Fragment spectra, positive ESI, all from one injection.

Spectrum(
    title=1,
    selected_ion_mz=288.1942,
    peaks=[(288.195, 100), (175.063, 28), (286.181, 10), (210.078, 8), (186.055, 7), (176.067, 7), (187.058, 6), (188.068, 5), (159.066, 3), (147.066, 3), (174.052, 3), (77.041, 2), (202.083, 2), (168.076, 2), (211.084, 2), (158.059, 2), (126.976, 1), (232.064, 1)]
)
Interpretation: Ion formula C18H26NO2+; adduct and structure open. This scan alone may not settle the call. Eluted at 9.3 min.

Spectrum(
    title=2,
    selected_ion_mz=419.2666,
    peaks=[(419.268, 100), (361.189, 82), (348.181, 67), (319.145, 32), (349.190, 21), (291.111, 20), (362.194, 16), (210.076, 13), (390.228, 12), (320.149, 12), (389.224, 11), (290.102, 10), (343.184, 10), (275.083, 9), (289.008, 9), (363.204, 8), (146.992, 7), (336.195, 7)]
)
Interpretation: Precursor loses C4H8 to 363.204. Eluted at 9.4 min.

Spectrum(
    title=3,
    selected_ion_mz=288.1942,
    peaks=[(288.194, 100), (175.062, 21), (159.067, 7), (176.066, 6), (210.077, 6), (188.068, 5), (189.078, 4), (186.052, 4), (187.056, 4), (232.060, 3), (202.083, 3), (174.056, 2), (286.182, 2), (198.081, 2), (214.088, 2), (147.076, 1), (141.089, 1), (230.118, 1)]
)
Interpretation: Ion formula C18H26NO2+; adduct and structure open. This scan alone may not settle the call. Eluted at 9.5 min.

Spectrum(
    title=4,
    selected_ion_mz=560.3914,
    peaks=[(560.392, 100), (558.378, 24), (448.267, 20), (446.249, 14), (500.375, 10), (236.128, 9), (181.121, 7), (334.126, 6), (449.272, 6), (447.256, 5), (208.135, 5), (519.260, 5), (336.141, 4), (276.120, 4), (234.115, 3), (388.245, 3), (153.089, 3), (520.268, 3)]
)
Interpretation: Likely formula C31H55NO6 ([M+Na]+, ion C31H55NNaO6+). This scan alone may not settle the call. Eluted at 9.7 min.

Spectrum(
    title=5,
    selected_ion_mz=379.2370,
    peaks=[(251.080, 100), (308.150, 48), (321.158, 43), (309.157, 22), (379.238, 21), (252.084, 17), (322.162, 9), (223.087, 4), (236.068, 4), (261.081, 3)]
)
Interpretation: Peaks explained: 321.158 C20H21N2O2+, 309.157 C19H21N2O2+, 251.080 C15H11N2O2+. Tentatively 1,4-bis(pentylamino)anthracene-9,10-dione, CCCCCNc1ccc(NCCCCC)c2c1C(=O)c1ccccc1C2=O (C24H30N2O2, [M+H]+). Eluted at 9.5 min.
Chance of each structure for C24H30N2O2 [M+H]+: 1,4-bis(pentylamino)anthracene-9,10-dione, CCCCCNc1ccc(NCCCCC)c2c1C(=O)c1ccccc1C2=O (0.50); 1,4-bis(3-methylbutylamino)anthracene-9,10-dione, CC(C)CCNc1ccc(NCCC(C)C)c2c1C(=O)c1ccccc1C2=O (0.10); none of these (0.40)

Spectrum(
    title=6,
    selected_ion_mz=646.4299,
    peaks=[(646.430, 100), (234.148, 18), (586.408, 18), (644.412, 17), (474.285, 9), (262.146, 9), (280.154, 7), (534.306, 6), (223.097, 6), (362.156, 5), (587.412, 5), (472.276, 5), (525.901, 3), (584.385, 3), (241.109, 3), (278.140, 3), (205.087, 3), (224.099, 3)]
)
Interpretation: Ion formula probably C35H61NNaO8+. This scan alone may not settle the call. Eluted at 9.7 min.

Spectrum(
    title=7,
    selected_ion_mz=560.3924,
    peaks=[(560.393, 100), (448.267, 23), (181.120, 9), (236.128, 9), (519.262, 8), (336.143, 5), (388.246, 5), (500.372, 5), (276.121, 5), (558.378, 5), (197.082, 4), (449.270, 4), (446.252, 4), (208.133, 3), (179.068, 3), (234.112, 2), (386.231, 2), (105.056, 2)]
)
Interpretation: Ion formula probably C33H54NO6+. This scan alone may not settle the call. Eluted at 9.7 min.

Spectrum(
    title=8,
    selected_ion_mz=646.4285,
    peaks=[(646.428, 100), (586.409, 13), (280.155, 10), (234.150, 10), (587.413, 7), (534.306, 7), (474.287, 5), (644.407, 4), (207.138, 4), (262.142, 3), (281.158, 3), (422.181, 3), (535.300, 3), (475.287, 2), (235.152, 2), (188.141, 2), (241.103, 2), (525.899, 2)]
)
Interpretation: Ion formula probably C35H61NNaO8+. This scan alone may not settle the call. Eluted at 9.7 min.

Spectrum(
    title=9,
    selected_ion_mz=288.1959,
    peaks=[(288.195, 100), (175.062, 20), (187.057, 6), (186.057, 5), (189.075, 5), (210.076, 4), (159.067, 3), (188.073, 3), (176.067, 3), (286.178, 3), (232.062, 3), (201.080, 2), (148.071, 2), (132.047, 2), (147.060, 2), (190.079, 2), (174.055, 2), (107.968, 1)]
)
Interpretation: Ion formula probably C18H26NO2+. Eluted at 9.7 min.

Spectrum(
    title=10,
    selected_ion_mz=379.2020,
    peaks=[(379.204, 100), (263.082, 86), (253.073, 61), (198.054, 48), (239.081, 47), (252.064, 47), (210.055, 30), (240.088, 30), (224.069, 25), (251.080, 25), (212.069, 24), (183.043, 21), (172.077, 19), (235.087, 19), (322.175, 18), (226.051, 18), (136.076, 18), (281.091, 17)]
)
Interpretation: Formula candidates: C23H27N2O3+ (84% of fragment height). Eluted at 9.1 min.

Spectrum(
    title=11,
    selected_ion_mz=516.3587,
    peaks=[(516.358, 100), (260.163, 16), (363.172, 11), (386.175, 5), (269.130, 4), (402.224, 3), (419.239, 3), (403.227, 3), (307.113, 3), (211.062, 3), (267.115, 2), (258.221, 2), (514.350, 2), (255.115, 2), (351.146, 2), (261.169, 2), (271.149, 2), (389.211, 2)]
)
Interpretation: No confident match or formula. Eluted at 9.4 min.

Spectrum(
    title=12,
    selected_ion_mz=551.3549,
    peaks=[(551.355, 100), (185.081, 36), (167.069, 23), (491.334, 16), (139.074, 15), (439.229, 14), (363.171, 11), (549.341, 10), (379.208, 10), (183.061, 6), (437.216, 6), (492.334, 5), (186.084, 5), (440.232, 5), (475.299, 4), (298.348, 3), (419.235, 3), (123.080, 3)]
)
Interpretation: Peaks explained: 439.229 C21H36NaO8+, 185.081 C9H13O4+, 167.069 C9H11O3+, 139.074 C8H11O2+. Likely formula C29H52O8 ([M+Na]+, ion C29H52NaO8+). Eluted at 9.5 min.

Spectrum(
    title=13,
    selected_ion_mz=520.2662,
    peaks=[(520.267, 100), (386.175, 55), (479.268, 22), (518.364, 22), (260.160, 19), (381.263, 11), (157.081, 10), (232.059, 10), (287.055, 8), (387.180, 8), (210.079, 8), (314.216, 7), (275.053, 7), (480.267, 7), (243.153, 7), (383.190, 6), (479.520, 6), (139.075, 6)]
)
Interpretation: No annotation. Eluted at 9.3 min.

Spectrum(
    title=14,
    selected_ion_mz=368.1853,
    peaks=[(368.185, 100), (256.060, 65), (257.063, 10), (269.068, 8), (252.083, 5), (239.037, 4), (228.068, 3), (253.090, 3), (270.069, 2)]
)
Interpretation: Likely formula C22H25NO4 ([M+H]+, ion C22H26NO4+). This scan alone may not settle the call. Eluted at 9.3 min.
Chance of each structure for C22H25NO4 [M+H]+: 1,4-dihydroxy-2-(octylamino)anthracene-9,10-dione, CCCCCCCCNc1cc(O)c2c(c1O)C(=O)c1ccccc1C2=O (0.33); 1-amino-4-hydroxy-2-octoxyanthracene-9,10-dione, CCCCCCCCOc1cc(O)c2c(c1N)C(=O)c1ccccc1C2=O (0.09); none of these (0.58)

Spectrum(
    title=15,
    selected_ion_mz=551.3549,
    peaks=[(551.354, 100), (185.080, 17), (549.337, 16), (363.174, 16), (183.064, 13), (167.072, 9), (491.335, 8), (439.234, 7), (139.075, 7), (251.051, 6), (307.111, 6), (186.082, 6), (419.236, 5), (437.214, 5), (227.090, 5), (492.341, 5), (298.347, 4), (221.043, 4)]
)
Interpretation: Ion formula probably C31H51O8+. This scan alone may not settle the call. Eluted at 9.5 min.

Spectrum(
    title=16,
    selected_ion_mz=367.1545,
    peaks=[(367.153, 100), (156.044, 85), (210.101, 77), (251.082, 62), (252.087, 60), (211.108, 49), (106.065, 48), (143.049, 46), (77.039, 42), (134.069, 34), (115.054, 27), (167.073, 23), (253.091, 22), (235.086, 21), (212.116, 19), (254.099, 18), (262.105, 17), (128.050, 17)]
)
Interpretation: Small ions: 128.050 C9H6N+, 115.054 C9H7+, 106.065 C7H8N+, 77.039 C6H5+. Eluted at 9.4 min.

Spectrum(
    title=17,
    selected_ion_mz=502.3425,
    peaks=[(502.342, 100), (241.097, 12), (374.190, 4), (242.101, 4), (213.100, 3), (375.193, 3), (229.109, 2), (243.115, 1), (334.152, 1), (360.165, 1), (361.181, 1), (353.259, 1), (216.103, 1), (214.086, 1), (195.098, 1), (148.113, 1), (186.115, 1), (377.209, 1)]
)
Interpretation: Small ions: 148.113 C10H14N+. Eluted at 9.5 min.

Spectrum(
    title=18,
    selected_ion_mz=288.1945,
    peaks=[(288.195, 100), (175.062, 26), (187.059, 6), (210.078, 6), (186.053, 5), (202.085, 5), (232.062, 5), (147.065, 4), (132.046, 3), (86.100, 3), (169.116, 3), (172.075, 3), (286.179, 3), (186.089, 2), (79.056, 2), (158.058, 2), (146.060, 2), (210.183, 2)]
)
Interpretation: Peaks explained: 202.085 C12H12NO2+, 172.075 C11H10NO+, 146.060 C9H8NO+. Ion formula C18H26NO2+; adduct and structure open. Eluted at 9.6 min.

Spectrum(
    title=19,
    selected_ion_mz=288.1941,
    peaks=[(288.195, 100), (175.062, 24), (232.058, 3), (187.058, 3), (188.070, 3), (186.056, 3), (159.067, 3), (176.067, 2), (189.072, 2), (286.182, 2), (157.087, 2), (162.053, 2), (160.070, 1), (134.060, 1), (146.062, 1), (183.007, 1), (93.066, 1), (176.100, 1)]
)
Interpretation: Ion formula C18H26NO2+; adduct and structure open. This scan alone may not settle the call. Eluted at 9.7 min.

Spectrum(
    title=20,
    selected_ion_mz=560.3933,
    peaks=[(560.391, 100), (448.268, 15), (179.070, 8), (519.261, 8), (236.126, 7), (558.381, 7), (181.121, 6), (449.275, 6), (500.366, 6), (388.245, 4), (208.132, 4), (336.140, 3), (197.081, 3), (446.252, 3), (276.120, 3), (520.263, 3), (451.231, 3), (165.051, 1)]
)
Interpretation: Ion formula probably C33H54NO6+. This scan alone may not settle the call. Eluted at 9.7 min.

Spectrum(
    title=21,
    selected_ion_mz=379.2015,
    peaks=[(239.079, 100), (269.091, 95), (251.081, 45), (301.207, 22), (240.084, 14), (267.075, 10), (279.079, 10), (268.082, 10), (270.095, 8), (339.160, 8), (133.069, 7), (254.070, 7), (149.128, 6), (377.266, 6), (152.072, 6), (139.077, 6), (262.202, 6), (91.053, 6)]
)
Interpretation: Fragments: 269.091 C15H13N2O3+, 267.075 C15H11N2O3+, 251.081 C15H11N2O2+, 239.079 C14H11N2O2+. Ion formula probably C23H27N2O3+. Eluted at 9.0 min.

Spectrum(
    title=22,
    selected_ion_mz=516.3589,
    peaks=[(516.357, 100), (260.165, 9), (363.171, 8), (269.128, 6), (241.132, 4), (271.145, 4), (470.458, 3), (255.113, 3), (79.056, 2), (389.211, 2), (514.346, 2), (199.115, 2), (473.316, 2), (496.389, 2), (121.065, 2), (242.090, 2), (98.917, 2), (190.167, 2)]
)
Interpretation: Small ions: 121.065 C8H9O+. Eluted at 9.4 min.

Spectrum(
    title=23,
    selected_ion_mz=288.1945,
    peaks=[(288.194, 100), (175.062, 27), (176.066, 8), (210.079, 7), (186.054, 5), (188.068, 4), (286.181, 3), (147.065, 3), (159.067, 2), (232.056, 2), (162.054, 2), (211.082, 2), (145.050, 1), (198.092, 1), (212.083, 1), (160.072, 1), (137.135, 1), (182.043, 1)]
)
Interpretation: Ion formula C18H26NO2+; adduct and structure open. This scan alone may not settle the call. Eluted at 9.2 min.

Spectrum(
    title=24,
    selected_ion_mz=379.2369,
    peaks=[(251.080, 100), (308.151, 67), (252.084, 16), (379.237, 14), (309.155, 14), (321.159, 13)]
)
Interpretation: Main product ions: 321.159 C20H21N2O2+, 251.080 C15H11N2O2+. Tentatively 1,4-bis(pentylamino)anthracene-9,10-dione, CCCCCNc1ccc(NCCCCC)c2c1C(=O)c1ccccc1C2=O (C24H30N2O2, [M+H]+). Eluted at 9.6 min.
Chance of each structure for C24H30N2O2 [M+H]+: 1,4-bis(pentylamino)anthracene-9,10-dione, CCCCCNc1ccc(NCCCCC)c2c1C(=O)c1ccccc1C2=O (0.51); 1,4-bis(3-methylbutylamino)anthracene-9,10-dione, CC(C)CCNc1ccc(NCCC(C)C)c2c1C(=O)c1ccccc1C2=O (0.10); none of these (0.39)

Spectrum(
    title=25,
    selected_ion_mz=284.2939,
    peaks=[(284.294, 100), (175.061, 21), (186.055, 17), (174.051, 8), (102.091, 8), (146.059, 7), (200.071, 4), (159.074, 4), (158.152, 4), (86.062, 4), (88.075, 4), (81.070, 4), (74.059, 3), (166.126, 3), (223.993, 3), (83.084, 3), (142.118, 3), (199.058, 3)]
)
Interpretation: Fragment formulas: 102.091 C5H12NO+, 88.075 C4H10NO+, 81.070 C6H9+. Likely formula C18H37NO ([M+H]+, ion C18H38NO+). Eluted at 9.1 min.

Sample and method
Species: Pseudomonas aeruginosa
MS platform: impact
Time: 72 h
Strain: PAO1
Medium: LB
Setting: static 24-well plate, 37 C
Study: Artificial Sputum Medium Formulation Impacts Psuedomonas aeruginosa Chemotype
Keywords: artificial sputum medium, ASM, Biofilm
Accession: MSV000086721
